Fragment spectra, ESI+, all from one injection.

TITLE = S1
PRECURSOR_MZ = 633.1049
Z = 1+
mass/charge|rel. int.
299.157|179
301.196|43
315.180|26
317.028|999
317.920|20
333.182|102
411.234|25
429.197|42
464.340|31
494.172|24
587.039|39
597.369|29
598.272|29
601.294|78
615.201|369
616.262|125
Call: Tentative composition C26H26NaO17+. RT = 133 s.
Peak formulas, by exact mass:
- 317.028: C13H10NaO8+

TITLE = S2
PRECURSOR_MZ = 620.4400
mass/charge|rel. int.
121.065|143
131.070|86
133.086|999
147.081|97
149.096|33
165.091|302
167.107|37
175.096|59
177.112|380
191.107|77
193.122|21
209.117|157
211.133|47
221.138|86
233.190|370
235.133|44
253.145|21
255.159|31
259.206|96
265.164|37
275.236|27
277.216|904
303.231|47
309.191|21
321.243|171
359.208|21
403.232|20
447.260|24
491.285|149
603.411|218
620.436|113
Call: Low-mass fragments fit 165.091 C10H13O2+, 133.086 C6H13O3+, 131.070 C6H11O3+, 121.065 C8H9O+. Commonly read as 133.086 (polyethylene glycol unit), though other structures fit. Ranked ion formulas (unconfirmed): C38H58N3O4+ 0.50. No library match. RT = 348 s

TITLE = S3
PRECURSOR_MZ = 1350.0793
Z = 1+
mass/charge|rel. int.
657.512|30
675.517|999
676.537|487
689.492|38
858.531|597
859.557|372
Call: Tentative composition C74H151N4O12P2+. This ion alone may not settle the call. Some main peaks are unassigned, so the spectrum may be mixed. RT = 960 s

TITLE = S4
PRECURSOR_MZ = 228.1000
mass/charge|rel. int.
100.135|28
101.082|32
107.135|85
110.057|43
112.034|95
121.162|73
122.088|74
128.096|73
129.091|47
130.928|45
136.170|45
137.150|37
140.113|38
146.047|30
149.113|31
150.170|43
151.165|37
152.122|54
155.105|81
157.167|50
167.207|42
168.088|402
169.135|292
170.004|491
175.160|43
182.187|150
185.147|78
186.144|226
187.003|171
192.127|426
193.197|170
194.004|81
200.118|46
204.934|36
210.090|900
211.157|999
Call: Mass differences fit H2O to 210.090. No formula scored well. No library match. RT = 1767 s

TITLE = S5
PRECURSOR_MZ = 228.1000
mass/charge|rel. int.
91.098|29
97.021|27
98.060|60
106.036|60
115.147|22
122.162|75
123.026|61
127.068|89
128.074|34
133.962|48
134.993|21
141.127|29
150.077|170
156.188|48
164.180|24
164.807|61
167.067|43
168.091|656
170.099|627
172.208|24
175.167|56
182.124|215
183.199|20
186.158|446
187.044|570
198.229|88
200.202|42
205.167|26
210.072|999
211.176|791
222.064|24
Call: Low-mass fragments fit 150.077 C6H8N5+, 98.060 C5H8NO+. No formula scored well. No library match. RT = 1838 s

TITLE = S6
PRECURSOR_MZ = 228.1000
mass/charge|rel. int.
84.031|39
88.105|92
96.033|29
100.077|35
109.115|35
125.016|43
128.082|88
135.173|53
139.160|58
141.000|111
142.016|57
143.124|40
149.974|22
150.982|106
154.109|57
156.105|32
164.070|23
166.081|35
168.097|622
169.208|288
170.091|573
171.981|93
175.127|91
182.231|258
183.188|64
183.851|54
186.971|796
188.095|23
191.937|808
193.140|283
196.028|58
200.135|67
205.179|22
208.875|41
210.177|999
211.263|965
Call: Low-mass fragments fit 154.109 C6H12N5+, 128.082 C5H10N3O+. No formula scored well. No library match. RT = 1930 s

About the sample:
Species: Homo sapiens
MS platform: LTQ Velos ETD
Material: blood plasma
Clinical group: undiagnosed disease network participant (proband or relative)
Method: LC-MS/MS lipidomics positive mode
Data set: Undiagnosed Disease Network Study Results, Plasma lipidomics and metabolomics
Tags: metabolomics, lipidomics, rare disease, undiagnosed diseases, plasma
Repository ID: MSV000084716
